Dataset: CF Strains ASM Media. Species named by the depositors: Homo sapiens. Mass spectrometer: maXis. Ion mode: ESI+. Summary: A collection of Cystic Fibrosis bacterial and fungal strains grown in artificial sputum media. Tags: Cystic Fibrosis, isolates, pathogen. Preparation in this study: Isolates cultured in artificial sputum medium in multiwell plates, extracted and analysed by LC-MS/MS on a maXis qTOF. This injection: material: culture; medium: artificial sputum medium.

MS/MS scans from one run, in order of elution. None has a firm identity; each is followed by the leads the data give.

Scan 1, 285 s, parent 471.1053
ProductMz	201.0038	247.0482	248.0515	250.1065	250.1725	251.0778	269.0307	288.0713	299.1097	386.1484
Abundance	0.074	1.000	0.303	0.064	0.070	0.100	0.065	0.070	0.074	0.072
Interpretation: Best ion formula, uncertain: C26H16N4NaO4+. This ion alone may not settle the call.

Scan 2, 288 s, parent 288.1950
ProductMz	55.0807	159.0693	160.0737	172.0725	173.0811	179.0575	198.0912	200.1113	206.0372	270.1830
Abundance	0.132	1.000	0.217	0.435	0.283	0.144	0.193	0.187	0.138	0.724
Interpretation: Best ion formula, uncertain: C18H26NO2+. Some main peaks are unassigned, so the spectrum may be mixed.

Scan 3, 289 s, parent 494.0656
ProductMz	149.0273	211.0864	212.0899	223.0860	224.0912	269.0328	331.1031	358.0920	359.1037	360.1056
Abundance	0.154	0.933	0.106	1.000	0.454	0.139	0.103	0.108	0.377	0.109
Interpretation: Best ion formula, uncertain: C23H19Cl2N3NaO4+. Likely class: Carboxylic acids and derivatives.
Peak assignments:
359.1037 = C21H15N2O4+ loss of C2H4Cl2NNa
331.1031 = C18H16N2NaO3+ loss of C5H3Cl2NO

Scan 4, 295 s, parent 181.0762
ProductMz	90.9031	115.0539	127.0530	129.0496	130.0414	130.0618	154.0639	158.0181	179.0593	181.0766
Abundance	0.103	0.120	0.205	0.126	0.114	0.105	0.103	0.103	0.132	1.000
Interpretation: Likely formula C12H8N2 ([M+H]+, ion C12H9N2+).

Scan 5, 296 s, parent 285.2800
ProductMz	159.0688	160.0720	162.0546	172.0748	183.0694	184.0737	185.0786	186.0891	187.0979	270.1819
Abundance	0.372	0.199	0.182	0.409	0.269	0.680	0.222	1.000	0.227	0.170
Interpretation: Unknown.

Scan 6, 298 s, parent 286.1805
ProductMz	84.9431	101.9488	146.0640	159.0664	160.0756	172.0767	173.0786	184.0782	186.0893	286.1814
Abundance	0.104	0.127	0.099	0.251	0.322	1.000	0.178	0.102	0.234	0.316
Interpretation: Likely formula C18H23NO2 ([M+H]+, ion C18H24NO2+).
Peak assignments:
286.1814 = C18H24NO2+ (precursor)
172.0767 = C11H10NO+ loss of C7H14O
160.0756 = C10H10NO+ loss of C8H14O

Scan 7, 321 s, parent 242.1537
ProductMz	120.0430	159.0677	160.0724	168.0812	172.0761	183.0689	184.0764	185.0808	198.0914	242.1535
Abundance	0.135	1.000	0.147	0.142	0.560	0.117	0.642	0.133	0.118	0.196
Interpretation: Tentative formulas, best first: C16H20NO+, score 0.90. Top candidate: [M+H]+ of C16H19NO. Under C16H20NO+: fragment formulas: 198.0914 C13H12NO+, 184.0764 C12H10NO+, 172.0761 C11H10NO+, 168.0812 C12H10N+.

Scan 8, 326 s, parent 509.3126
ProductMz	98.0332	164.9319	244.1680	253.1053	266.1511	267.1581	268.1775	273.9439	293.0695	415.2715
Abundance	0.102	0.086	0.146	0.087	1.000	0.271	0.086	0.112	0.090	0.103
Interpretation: Best ion formula, uncertain: C32H42N2NaO2+. This scan alone may not settle the call.
Peak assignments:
266.1511 = C16H21NNaO+

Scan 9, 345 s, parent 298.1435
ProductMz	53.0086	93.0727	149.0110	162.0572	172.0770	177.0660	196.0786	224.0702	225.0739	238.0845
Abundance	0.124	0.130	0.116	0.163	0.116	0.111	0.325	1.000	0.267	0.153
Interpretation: Likely formula C18H19NO3 ([M+H]+, ion C18H20NO3+).
Peak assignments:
238.0845 = C15H12NO2+ loss of C3H8O
224.0702 = C14H10NO2+ loss of C4H10O
172.0770 = C11H10NO+ loss of C7H10O2

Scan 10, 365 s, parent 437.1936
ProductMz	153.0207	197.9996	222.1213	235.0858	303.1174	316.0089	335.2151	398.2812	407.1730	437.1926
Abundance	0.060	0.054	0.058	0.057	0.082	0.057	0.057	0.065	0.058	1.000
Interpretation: Best ion formula, uncertain: C24H30NaO6+. This scan alone may not settle the call.

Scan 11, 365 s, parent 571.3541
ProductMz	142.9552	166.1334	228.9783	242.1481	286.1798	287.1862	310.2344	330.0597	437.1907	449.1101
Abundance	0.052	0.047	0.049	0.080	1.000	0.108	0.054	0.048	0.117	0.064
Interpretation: Best ion formula, uncertain: C36H47N2O4+. This ion alone may not settle the call.
Peak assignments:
286.1798 = C18H24NO2+

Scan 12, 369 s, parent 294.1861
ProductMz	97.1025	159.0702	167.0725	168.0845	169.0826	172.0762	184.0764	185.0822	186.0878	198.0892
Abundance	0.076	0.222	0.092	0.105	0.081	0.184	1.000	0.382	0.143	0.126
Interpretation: Tentative formulas, best first: C20H24NO+, score 0.89. Top candidate: [M+H]+ of C20H23NO. Under C20H24NO+: fragments: 184.0764 C12H10NO+, 172.0762 C11H10NO+, 97.1025 C7H13+.

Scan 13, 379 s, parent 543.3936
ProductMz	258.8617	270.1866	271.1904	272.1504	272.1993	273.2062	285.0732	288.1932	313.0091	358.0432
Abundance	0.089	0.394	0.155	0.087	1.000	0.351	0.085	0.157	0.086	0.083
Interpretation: Best ion formula, uncertain: C36H51N2O2+. This scan alone may not settle the call.
Peak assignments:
272.1993 = C18H26NO+
270.1866 = C18H24NO+

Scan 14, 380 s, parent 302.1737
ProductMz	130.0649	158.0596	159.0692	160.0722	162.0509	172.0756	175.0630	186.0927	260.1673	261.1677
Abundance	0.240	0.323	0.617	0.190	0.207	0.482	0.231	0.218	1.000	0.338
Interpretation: Best ion formula, uncertain: C18H24NO3+. Some main peaks are unassigned, so the spectrum may be mixed.

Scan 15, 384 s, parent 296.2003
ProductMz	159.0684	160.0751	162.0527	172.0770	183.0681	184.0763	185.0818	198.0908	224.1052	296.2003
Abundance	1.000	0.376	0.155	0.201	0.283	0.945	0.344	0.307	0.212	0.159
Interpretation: Tentative formulas, best first: C20H26NO+, score 0.82. Top candidate: [M+H]+ of C20H25NO. Under C20H26NO+: peaks explained: 224.1052 C15H14NO+, 198.0908 C13H12NO+, 184.0763 C12H10NO+, 172.0770 C11H10NO+, 160.0751 C10H10NO+.

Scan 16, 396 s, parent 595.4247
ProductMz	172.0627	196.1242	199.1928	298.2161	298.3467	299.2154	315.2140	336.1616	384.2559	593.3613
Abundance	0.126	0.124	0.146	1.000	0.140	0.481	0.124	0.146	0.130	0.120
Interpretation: Best ion formula, uncertain: C40H55N2O2+. This scan alone may not settle the call.
Peak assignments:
298.3467 = C20H44N+
298.2161 = C20H28NO+

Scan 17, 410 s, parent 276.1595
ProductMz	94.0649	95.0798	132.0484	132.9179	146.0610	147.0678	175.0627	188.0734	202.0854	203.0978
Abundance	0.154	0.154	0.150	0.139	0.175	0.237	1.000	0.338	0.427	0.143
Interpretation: Likely formula C16H21NO3 ([M+H]+, ion C16H22NO3+).

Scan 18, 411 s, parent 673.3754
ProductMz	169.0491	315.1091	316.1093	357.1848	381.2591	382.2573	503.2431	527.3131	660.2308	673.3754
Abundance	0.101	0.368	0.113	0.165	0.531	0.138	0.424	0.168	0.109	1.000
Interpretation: Best ion formula, uncertain: C32H58NaO13+.
Chance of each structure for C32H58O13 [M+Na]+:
Rha-Rha-C10-C10, CCCCCCCC(CC(=O)O)OC(=O)CC(CCCCCCC)OC1OC(C)C(O)C(O)C1OC1OC(C)C(O)C(O)C1O (38%)
CCCCCCCC(CC(=O)O)OC(=O)CC(CCCCCCC)OC1OC(C)C(O)C(OC2OC(C)C(O)C(O)C2O)C1O (9%)
CCCCCC(C)C(CC(=O)O)OC(=O)CC(OC1OC(C)C(O)C(O)C1OC1OC(C)C(O)C(O)C1O)C(C)CCCCC (4%)
something else (49%)
Peak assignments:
673.3754 = C32H58NaO13+ (precursor)
503.2431 = C22H40NaO11+ loss of C10H18O2
381.2591 = C20H38NaO5+
315.1091 = C14H19O8+
169.0491 = C8H9O4+

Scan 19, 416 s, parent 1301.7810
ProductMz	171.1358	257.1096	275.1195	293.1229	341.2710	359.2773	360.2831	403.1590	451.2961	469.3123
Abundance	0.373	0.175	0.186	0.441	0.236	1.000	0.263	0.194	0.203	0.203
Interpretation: Likely formula C64H116O26 ([M+H]+, ion C64H117O26+). This scan alone may not settle the call.
Peak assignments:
451.2961 = C33H39O+
403.1590 = C18H27O10+
359.2773 = C20H39O5+
341.2710 = C20H37O4+
293.1229 = C12H21O8+

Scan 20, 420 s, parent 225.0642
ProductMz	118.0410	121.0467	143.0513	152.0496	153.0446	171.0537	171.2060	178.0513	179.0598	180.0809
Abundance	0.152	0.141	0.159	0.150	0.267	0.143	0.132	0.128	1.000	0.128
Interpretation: Tentatively phenazine-1-carboxylic acid, O=C(O)c1cccc2nc3ccccc3nc12 or a related isomer (C13H8N2O2, [M+H]+).
Chance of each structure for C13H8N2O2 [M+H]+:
phenazine-1-carboxylic acid, O=C(O)c1cccc2nc3ccccc3nc12 (43%)
something else (57%)
Peak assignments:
179.0598 = C12H7N2+ loss of CH2O2
152.0496 = C11H6N+ loss of C2H3NO2

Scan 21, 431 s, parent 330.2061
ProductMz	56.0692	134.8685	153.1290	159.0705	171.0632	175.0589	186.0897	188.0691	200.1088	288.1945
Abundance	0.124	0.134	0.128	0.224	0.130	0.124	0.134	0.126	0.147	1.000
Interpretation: Likely formula C20H27NO3 ([M+H]+, ion C20H28NO3+).

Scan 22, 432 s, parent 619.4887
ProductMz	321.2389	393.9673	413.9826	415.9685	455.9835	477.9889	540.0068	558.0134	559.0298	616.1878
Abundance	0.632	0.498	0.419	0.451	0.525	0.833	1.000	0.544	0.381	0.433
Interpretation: Best ion formula, uncertain: C36H68NaO6+. This scan alone may not settle the call. Some main peaks are unassigned, so the spectrum may be mixed.

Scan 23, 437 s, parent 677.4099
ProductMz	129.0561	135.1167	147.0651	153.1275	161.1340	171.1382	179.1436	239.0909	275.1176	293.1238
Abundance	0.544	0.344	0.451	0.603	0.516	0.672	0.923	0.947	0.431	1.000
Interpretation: Likely formula C34H60O13 ([M+H]+, ion C34H61O13+).

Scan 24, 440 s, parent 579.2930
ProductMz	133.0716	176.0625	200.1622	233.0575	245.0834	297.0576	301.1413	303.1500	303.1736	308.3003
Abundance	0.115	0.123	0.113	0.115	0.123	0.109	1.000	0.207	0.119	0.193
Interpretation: Best ion formula, uncertain: C32H44NaO8+. This scan alone may not settle the call.
Peak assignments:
297.0576 = C11H14NaO8+
233.0575 = C14H10NaO2+

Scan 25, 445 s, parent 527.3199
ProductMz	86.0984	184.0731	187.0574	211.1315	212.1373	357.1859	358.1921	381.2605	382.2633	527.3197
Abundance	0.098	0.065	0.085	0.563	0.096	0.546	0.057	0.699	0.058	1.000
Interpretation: [M+Na]+ of C26H48O9; probably Rha-C10-C10, CCCCCCCC(CC(=O)O)OC(=O)CC(CCCCCCC)OC1OC(C)C(O)C(O)C1O or a near isomer. Likely class: Fatty Acyls.
Chance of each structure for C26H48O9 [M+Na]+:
Rha-C10-C10, CCCCCCCC(CC(=O)O)OC(=O)CC(CCCCCCC)OC1OC(C)C(O)C(O)C1O (77%)
something else (23%)
Peak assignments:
527.3197 = C26H48NaO9+ (precursor)
381.2605 = C20H38NaO5+ loss of C6H10O4
357.1859 = C16H30NaO7+ loss of C10H18O2
187.0574 = C6H12NaO5+

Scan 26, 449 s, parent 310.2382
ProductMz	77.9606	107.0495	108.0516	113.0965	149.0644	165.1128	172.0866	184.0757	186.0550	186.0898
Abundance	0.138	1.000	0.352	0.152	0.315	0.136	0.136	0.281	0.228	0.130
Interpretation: Best ion formula, uncertain: C18H32NO3+. Some main peaks are unassigned, so the spectrum may be mixed.

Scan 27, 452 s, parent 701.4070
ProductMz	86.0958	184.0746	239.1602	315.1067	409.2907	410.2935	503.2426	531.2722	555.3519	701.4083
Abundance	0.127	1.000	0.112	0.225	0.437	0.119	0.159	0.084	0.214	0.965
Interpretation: Tentative formulas, best first: C42H55F2N4OS+, score 0.30. Neutral losses: C6H10O4 to 555.3519. Low-mass fragments fit 86.0958 C5H12N+.

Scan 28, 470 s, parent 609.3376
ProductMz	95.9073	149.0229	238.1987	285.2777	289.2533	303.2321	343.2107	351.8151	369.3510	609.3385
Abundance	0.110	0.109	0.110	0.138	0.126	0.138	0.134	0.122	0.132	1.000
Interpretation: Best ion formula, uncertain: C34H50NaO8+. This ion alone may not settle the call.

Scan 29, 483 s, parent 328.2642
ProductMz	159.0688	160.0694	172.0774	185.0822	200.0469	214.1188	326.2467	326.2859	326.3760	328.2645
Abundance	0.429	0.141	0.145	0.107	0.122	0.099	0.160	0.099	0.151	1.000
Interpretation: Best ion formula, uncertain: C22H34NO+. This scan alone may not settle the call.

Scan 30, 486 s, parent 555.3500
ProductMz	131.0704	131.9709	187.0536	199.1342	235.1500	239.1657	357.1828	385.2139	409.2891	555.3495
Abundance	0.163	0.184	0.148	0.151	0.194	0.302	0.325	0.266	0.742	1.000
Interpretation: Neutral losses: C6H10O4 to 409.2891.

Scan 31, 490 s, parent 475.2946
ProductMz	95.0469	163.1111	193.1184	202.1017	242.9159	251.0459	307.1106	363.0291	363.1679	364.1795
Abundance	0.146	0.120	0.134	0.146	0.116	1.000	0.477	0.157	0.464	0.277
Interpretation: Best ion formula, uncertain: C28H44O4P+. This scan alone may not settle the call.

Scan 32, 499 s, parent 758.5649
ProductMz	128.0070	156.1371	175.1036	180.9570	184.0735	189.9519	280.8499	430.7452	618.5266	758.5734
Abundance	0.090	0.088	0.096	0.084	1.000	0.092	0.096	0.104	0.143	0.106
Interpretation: Likely formula C42H80NO8P ([M+H]+, ion C42H81NO8P+). Likely class: Glycerophospholipids.
Peak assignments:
758.5734 = C42H81NO8P+ (precursor)
184.0735 = C5H15NO4P+
156.1371 = C9H18NO+

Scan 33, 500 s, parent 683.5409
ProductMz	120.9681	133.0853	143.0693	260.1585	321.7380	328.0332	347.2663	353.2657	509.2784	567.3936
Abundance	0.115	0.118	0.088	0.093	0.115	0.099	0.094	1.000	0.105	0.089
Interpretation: Best ion formula, uncertain: C38H76NaO8+. This scan alone may not settle the call.
Peak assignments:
353.2657 = C19H38NaO4+

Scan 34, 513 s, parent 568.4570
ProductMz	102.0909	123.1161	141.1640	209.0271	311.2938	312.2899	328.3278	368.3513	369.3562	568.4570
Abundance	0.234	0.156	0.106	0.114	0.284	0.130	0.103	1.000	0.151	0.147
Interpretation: Best ion formula, uncertain: C33H62NO6+.
Peak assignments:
568.4570 = C33H62NO6+ (precursor)
368.3513 = C23H46NO2+
312.2899 = C19H38NO2+
311.2938 = C20H39O2+
141.1640 = C10H21+
123.1161 = C9H15+
102.0909 = C5H12NO+
